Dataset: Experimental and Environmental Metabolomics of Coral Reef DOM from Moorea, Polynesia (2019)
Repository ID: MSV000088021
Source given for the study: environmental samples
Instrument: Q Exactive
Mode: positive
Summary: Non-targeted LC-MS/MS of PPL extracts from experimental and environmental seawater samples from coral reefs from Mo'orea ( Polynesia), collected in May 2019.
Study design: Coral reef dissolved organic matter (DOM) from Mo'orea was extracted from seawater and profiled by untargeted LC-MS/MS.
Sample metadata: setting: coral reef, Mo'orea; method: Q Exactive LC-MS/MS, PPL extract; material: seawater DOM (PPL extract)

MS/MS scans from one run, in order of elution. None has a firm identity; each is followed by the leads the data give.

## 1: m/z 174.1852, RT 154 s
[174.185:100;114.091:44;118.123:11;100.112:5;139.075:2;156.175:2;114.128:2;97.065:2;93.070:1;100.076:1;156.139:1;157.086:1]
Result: Composition C10H24NO+; not identified further.

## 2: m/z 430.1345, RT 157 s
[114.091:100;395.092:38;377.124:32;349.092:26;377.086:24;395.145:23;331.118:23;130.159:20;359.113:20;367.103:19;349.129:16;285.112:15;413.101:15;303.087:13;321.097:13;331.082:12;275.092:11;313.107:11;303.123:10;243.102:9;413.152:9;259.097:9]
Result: Composition C18H24NO11+; not identified further.

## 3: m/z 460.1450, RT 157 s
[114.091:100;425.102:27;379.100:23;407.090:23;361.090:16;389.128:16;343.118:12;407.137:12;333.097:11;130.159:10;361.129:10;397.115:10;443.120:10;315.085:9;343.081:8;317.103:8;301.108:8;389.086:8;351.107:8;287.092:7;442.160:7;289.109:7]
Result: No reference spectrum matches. No formula scored well. Small ions: 130.159 C8H20N+, 114.091 C6H12NO+.

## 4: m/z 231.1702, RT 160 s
[132.102:100 C6H14NO2+ (C5H9NO lost);86.097:90 C5H12N+ (C6H11NO3 lost);231.168:71 precursor;93.070:37 C7H9+ (C4H14N2O3 lost);151.076:31;111.081:30 C7H11O+ (C4H12N2O2 lost);107.085:28 C8H11+ (C3H12N2O3 lost);95.049:26 C6H7O+ (C5H16N2O2 lost);95.086:23 C7H11+ (C4H12N2O3 lost);153.055:23;185.165:22 C10H21N2O+ (CH2O2 lost);186.112:22 C9H16NO3+ (C2H7N lost);137.096:21 C9H13O+ (C2H10N2O2 lost);173.096:21;121.065:21 C8H9O+ (C3H14N2O2 lost);135.080:20 C9H11O+ (C2H12N2O2 lost);213.128:19;156.983:18;83.049:18 C5H7O+ (C6H16N2O2 lost);115.095:18;97.065:18 C6H9O+ (C5H14N2O2 lost);105.070:18 C8H9+ (C3H14N2O3 lost)]
Result: Likely formula C11H22N2O3 ([M+H]+, ion C11H23N2O3+). Class: Carboxylic acids and derivatives. This scan alone may not settle the call. Estimated probability 0.89.

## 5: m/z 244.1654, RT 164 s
[212.139:100 C10H18N3O2+ (CH4O lost);195.113:40 C10H15N2O2+ (CH7NO lost);152.107:18 C9H14NO+ (C2H8N2O2 lost);244.167:15 precursor;135.080:11 C9H11O+ (C2H11N3O2 lost);169.134:9 C9H17N2O+ (C2H5NO2 lost);124.112:6 C8H14N+ (C3H8N2O3 lost);93.070:6 C7H9+ (C4H13N3O3 lost);107.086:6 C8H11+ (C3H11N3O3 lost);134.097:5 C9H12N+ (C2H10N2O3 lost);221.034:4;209.081:4;109.101:4;227.090:3;91.054:3;209.116:3;191.107:3;79.054:3;97.040:3;167.106:2;226.180:2;131.162:2]
Result: Likely formula C11H21N3O3 ([M+H]+, ion C11H22N3O3+). Estimated probability 0.87.

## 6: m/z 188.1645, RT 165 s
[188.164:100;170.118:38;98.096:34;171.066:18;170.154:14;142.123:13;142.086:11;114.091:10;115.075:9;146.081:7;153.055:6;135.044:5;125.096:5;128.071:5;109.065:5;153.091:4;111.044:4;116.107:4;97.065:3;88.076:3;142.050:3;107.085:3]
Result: Likely formula C10H21NO2 ([M+H]+, ion C10H22NO2+).

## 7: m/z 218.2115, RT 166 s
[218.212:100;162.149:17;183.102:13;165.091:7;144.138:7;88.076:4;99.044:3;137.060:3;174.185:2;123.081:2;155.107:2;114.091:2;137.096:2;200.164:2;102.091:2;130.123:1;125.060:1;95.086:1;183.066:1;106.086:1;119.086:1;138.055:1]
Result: [M]+ of C12H28NO2; a weak lead is dibutyl-bis(2-hydroxyethyl)azanium, CCCC[N+](CCO)(CCO)CCCC or something close to it.

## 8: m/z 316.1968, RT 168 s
[87.044:100 C4H7O2+;175.097:22;86.097:21;114.091:11;199.181:9;131.070:7 C6H11O3+ (C6H19NO5 lost);130.159:5;263.150:4 C12H23O6+ (2 H2O + NH3 lost);89.060:4;281.103:4;99.044:4;281.139:3;183.102:3;263.128:3;227.175:3;157.086:2;157.098:2;95.049:2]
Result: Tentative composition C12H30NO8+. Estimated probability 0.66.

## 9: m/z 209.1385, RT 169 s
[103.075:100 C5H11O2+ (C4H10O3 lost);89.060:61 C4H9O2+ (C5H12O3 lost);151.075:24;109.065:22 C7H9O+ (C2H12O4 lost);133.086:20 C6H13O3+ (C3H8O2 lost);149.096:17;164.107:9;191.105:9;107.086:8 C8H11+ (CH10O5 lost);99.044:7 C5H7O2+ (C4H14O3 lost);131.086:7;163.112:6;145.102:5;147.101:5 C7H15O3+ (C2H6O2 lost);123.081:5;192.101:5;167.107:5;163.075:5;135.081:5;121.065:5 C8H9O+ (CH12O4 lost);121.101:4;93.070:4 C7H9+ (C2H12O5 lost)]
Result: [M+H]+ of C9H20O5; a weak lead is COCCOCCOCCOCCO or something close to it. This scan alone may not settle the call. Estimated probability 0.50.
Candidates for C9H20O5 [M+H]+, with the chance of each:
- COCCOCCOCCOCCO (38%)
- something else (62%)

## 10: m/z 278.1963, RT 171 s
[174.149:100 C9H20NO2+ (C4H8O3 lost);156.139:33 C9H18NO+ (C4H10O4 lost);278.197:33 precursor;98.097:16 C6H12N+ (C7H16O5 lost);236.150:15 C10H22NO5+ (C3H6 lost);103.039:12 C4H7O3+ (C9H21NO2 lost);116.107:7 C6H14NO+ (C7H14O4 lost);114.091:5 C6H12NO+ (C7H16O4 lost);176.094:3;234.125:3;260.129:3;192.159:3;218.138:3;243.124:2;138.128:2;96.081:2;225.112:2;179.071:2;81.070:2;261.118:2;211.097:2]
Result: Likely formula C13H27NO5 ([M+H]+, ion C13H28NO5+). Estimated probability 0.89.

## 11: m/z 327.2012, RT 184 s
[89.060:100 C4H9O2+;267.053:62;133.086:56 C6H13O3+ (C8H18O5 lost);327.200:20 precursor;310.129:19;116.071:17;98.984:16;309.143:14;200.094:11;292.120:10;177.113:9 C8H17O4+ (C6H14O4 lost);264.123:7;291.131:7;203.106:5;124.076:5;109.065:5 C7H9O+;171.093:5;161.096:5 C11H13O+ (C3H18O7 lost);145.101:5 C11H13+ (C3H18O8 lost);121.065:5 C8H9O+;281.150:4;309.104:4]
Result: [M+H]+ of C14H30O8; probably heptaethylene glycol, OCCOCCOCCOCCOCCOCCOCCO or a near isomer. Estimated probability 0.78.
Candidates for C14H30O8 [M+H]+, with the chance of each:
- heptaethylene glycol, OCCOCCOCCOCCOCCOCCOCCO (18%)
- something else (82%)

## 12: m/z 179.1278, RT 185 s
[89.060:100 C4H9O2+ (C4H10O2 lost);117.091:70 C6H13O2+ (C2H6O2 lost);121.065:51;161.096:16;137.096:15;133.101:15;133.086:15 C6H13O3+ (C2H6O lost);109.065:14 C7H9O+ (CH10O3 lost);105.070:12;119.086:10;95.086:10 C7H11+ (CH8O4 lost);133.065:9;161.061:9;137.060:6;93.070:6 C7H9+ (CH10O4 lost);151.075:5;123.080:5;107.086:5 C8H11+ (H8O4 lost);91.054:5 C7H7+ (CH12O4 lost);151.112:5;109.101:4;95.049:4 C6H7O+ (C2H12O3 lost)]
Result: [M+H]+ of C8H18O4; a weak lead is 2-[2-(2-Ethoxyethoxy)ethoxy]ethanol, CCOCCOCCOCCO or something close to it. Estimated probability 0.55.
Candidates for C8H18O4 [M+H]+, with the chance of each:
- 2-[2-(2-Ethoxyethoxy)ethoxy]ethanol, CCOCCOCCOCCO (27%)
- something else (73%)

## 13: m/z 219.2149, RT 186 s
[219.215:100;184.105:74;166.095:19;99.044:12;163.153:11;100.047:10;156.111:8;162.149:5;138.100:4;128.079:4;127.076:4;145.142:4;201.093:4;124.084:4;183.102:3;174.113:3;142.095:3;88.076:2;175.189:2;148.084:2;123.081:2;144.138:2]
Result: Tentative composition C12H28NO2+. The selected precursor is its M+1 isotope peak.

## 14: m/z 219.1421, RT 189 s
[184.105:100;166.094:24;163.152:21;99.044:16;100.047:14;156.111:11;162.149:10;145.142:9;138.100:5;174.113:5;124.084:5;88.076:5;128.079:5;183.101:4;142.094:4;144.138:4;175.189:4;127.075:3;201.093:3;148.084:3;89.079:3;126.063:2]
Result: Composition C10H20NO4+; not identified further. The selected precursor is its M+1 isotope peak.

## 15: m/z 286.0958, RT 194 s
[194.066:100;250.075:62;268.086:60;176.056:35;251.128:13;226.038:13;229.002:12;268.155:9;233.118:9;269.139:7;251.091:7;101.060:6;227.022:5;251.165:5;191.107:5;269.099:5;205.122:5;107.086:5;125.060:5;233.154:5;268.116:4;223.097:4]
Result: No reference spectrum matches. Ranked ion formulas (unconfirmed): C9H20NO7S+ (60% of fragment height). Top candidate: [M+H]+ of C9H19NO7S. Assuming C9H20NO7S+: main product ions: 268.086 C9H18NO6S+, 250.075 C9H16NO5S+, 227.022 C6H11O7S+, 226.038 C6H12NO6S+, 194.066 C6H12NO6+, 176.056 C6H10NO5+, 125.060 C7H9O2+, 107.086 C8H11+, 101.060 C5H9O2+. Neutral losses: H2O to 268.086, 2 H2O to 250.075.

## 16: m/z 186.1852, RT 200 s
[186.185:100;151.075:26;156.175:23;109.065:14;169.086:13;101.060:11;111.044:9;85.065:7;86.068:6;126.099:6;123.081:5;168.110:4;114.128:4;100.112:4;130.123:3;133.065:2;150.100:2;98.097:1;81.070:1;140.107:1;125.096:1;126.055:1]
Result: Likely formula C11H23NO ([M+H]+, ion C11H24NO+).

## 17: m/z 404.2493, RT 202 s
[87.044:100 C4H7O2+;89.060:15 C4H9O2+;131.070:15 C6H11O3+;133.086:11 C6H13O3+;113.060:11 C6H9O2+;175.097:10 C8H15O4+;351.108:6;369.119:6;351.202:5 C16H31O8+ (2 H2O + NH3 lost);323.113:5;305.103:4;157.086:4 C8H13O3+;95.049:3;341.124:3;333.098:3;117.091:2;351.146:2;177.112:2;333.134:2;277.108:2;219.123:2]
Result: Tentative composition C16H38NO10+. This ion alone may not settle the call. Estimated probability 0.82.

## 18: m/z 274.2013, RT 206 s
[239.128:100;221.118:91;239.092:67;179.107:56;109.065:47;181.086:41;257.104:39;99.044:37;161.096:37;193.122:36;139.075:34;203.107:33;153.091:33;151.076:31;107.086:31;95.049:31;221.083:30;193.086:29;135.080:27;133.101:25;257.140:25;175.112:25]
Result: Composition C14H28NO4+; not identified further.

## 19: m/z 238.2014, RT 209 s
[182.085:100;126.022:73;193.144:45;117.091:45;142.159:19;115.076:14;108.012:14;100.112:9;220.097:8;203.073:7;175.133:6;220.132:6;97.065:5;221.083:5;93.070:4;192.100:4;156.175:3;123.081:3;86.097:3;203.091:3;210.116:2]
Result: Tentative composition C11H28NO4+. This scan alone may not settle the call.

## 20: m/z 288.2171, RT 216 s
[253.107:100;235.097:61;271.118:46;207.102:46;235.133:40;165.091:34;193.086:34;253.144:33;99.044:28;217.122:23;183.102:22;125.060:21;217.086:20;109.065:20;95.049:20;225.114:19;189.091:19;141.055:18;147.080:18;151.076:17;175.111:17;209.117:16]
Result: Tentative composition C15H30NO4+. This ion alone may not settle the call. Much of the strong signal is not assigned to this ion.

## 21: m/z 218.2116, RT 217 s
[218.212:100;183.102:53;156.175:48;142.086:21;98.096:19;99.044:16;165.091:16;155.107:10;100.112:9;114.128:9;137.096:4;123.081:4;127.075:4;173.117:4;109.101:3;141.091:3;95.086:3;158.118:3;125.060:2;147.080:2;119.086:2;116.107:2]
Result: Tentative composition C12H28NO2+.

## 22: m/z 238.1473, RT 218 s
[238.147:100 precursor;182.085:21 C6H16NO3S+ (C4H8 lost);126.022:14 C2H8NO3S+ (C8H16 lost);142.159:4 C9H20N+ (CH4O3S lost);117.091:3 C6H13O2+ (C4H11NOS lost);193.144:3;108.011:2 C2H6NO2S+ (C8H18O lost);115.075:2 C6H11O2+ (C4H13NOS lost);100.112:2 C6H14N+ (C4H10O3S lost);220.097:1;203.075:1;99.044:1 C5H7O2+ (C5H17NOS lost);220.132:1;97.065:1;192.100:1;123.081:1;93.070:1;221.084:1;86.097:1;156.175:1;206.081:1]
Result: [M+H]+ of C10H23NO3S, probably 2-(dibutylamino)ethanesulfonic acid, CCCCN(CCCC)CCS(=O)(=O)O. Class: Organic sulfonic acids and derivatives. Estimated probability 0.72.
Candidates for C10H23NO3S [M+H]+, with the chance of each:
- 2-(dibutylamino)ethanesulfonic acid, CCCCN(CCCC)CCS(=O)(=O)O (72%)
- something else (28%)
